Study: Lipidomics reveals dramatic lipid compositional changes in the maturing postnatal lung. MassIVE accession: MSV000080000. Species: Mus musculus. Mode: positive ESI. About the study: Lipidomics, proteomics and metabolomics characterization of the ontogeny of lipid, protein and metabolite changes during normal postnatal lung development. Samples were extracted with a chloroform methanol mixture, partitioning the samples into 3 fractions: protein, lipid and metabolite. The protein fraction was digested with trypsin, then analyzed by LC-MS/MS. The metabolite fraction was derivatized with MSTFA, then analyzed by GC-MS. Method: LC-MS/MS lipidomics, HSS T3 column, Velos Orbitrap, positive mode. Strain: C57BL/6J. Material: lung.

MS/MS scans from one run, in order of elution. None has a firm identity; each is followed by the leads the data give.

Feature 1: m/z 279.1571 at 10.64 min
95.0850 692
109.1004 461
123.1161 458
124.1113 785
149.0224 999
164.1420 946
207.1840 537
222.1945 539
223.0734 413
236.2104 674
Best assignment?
Best ion formula, uncertain: C16H23O4+.

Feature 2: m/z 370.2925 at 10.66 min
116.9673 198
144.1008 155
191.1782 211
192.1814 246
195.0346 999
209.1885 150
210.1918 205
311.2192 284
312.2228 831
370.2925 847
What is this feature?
Best ion formula, uncertain: C21H40NO4+. Some main peaks are unassigned, so the spectrum may be mixed.

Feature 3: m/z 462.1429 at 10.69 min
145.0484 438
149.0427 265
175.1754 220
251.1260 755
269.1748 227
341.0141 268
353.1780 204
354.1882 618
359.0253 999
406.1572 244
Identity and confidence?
Formula: undetermined. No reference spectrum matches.
